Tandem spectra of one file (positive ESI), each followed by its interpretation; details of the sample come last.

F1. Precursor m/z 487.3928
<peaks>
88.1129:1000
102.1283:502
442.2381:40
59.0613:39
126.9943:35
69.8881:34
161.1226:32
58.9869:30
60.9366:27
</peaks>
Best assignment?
Formula candidates: C27H55N2O3S+ (score 0.16, explains 64%). RT = 3.9 min Collision energy 30.

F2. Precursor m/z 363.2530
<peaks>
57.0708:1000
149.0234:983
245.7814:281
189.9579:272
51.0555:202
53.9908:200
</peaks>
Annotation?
[M+H]+ of C22H34O4; a weak lead is Diheptyl phthalate, CCCCCCCOC(=O)c1ccccc1C(=O)OCCCCCCC or something close to it. Class: Benzene and substituted derivatives. (p = 0.59). RT = 4.0 min Collision energy 30.
Candidates for C22H34O4 [M+H]+, with the chance of each: Diisoheptyl phthalate, CC(C)CCCCOC(=O)c1ccccc1C(=O)OCCCCC(C)C, p=0.22; Diheptyl phthalate, CCCCCCCOC(=O)c1ccccc1C(=O)OCCCCCCC, p=0.14; Butyl decyl phthalate, CCCCCCCCCCOC(=O)c1ccccc1C(=O)OCCCC, p=0.03; something else, p=0.61
Peak formulas, by exact mass: 149.0234 = C8H5O3+; 57.0708 = C4H9+

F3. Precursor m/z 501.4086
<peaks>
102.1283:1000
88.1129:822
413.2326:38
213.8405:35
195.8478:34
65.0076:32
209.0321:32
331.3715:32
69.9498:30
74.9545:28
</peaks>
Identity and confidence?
No confident match or formula. RT = 4.0 min Collision energy 30.

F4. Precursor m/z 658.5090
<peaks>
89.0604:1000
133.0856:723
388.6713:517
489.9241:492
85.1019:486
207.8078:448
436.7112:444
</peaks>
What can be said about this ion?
C33H72NO11+; most likely C33H68O11 as [M+NH4]+. No structure assigned. (p = 0.72). RT = 4.0 min Collision energy 30.
Candidates for C33H68O11 [M+NH4]+, with the chance of each: C13-Alcohol-10-ethoxylate, CCCCCCCCCCCCCOCCOCCOCCOCCOCCOCCOCCOCCOCCOCCO, p=0.22; CCCCCCCOCCOCCOCCOCCOCCOCCOCCOCCOCCOCCOCCCCCC, p=0.04; CCCCCCCOCCOCCOCCOCCOCC(O)COCCOCCOCCOCCOCCCCCCC, p=0.03; something else, p=0.71
Peak formulas, by exact mass: 133.0856 = C6H13O3+; 89.0604 = C4H9O2+; 85.1019 = C6H13+

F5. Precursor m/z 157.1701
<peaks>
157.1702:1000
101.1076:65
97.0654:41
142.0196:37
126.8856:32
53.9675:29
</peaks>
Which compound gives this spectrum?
Tentative composition C9H21N2+. RT = 3.9 min Collision energy 30.

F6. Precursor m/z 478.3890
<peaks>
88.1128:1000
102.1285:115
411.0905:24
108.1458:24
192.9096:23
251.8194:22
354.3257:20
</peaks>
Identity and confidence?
Tentative composition C29H52NO4+. Class: Steroids and steroid derivatives. (p = 0.75). RT = 3.9 min Collision energy 30.
Peak formulas, by exact mass: 102.1285 = C6H16N+; 88.1128 = C5H14N+

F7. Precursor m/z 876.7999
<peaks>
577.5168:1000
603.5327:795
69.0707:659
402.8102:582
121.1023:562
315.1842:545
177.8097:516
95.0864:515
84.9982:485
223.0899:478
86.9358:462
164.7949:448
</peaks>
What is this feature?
Composition C55H106NO6+; not identified further. RT = 3.9 min Collision energy 30.

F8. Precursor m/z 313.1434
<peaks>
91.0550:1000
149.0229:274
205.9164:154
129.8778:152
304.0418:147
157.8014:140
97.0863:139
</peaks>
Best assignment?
[M+H]+ of C19H20O4; a weak lead is Benzyl butyl phthalate, CCCCOC(=O)c1ccccc1C(=O)OCc1ccccc1 or something close to it. RT = 4.0 min Collision energy 30.

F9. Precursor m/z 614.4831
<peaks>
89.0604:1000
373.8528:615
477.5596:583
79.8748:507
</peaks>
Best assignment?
Tentative composition C31H68NO10+. Much of the strong signal is not assigned to this ion. RT = 3.9 min Collision energy 30.

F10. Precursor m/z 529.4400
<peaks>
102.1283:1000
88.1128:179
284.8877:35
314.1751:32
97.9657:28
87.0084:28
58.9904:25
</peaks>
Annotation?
Formula candidates: C30H61N2O3S+ (score 0.15, explains 70%). RT = 3.9 min Collision energy 30.

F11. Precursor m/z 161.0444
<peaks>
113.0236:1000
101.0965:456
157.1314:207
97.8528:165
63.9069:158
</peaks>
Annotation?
Tentative composition C6H9O5+. (p = 0.86). RT = 3.9 min Collision energy 30.
Peak formulas, by exact mass: 113.0236 = C5H5O3+ (CH4O2 lost)

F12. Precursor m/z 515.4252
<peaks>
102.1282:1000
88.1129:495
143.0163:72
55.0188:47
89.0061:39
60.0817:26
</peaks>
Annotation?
Formula candidates: C29H59N2O3S+ (score 0.13, explains 100%). RT = 3.9 min Collision energy 30.

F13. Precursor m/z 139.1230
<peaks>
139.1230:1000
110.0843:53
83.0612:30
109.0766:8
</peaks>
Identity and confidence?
C8H15N2+; most likely C8H14N2 as [M+H]+. No structure assigned. (p = 0.81). RT = 4.0 min Collision energy 30.
Peak formulas, by exact mass: 139.1230 = precursor; 109.0766 = C6H9N2+ (C2H6 lost); 83.0612 = C4H7N2+ (C4H8 lost)

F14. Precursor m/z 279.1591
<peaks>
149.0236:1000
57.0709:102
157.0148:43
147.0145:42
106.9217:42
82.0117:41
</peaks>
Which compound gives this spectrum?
C16H23O4+; most likely C16H22O4 as [M+H]+. No structure assigned. Class: Benzene and substituted derivatives. (p = 0.85). RT = 4.0 min Collision energy 30.
Candidates for C16H22O4 [M+H]+, with the chance of each: Dibutyl phthalate, CCCCOC(=O)c1ccccc1C(=O)OCCCC, p=0.30; Diisobutyl phthalate, CC(C)COC(=O)c1ccccc1C(=O)OCC(C)C, p=0.15; MEHP, CCCCC(CC)COC(=O)c1ccccc1C(=O)O, p=0.05; something else, p=0.50
Peak formulas, by exact mass: 149.0236 = C8H5O3+; 57.0709 = C4H9+

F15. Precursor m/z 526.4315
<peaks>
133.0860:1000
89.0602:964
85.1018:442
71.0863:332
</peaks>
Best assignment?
[M+NH4]+ of C27H56O8; a weak lead is CCCCCCCCCCCCCOCCOCCOCCOCCOCCOCCOCCO or something close to it. Class: Organooxygen compounds. This scan alone may not settle the call. (p = 0.64). RT = 4.0 min Collision energy 30.
Candidates for C27H56O8 [M+NH4]+, with the chance of each: CCCCCCCCCCCCCOCCOCCOCCOCCOCCOCCOCCO, p=0.64; CC(C)CCCCCCCCCCOCCOCCOCCOCCOCCOCCOCCO, p=0.03; something else, p=0.33
Peak formulas, by exact mass: 85.1018 = C6H13+; 71.0863 = C5H11+

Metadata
Source: Homo sapiens
Acquired on: Thermo Q Exactive Orbitrap
Sample metadata: method: reversed-phase C18, positive mode; material: whole blood; extract: methanol; clinical group: maple syrup urine disease; sample source: Whole blood; disease state: MSUD
Study: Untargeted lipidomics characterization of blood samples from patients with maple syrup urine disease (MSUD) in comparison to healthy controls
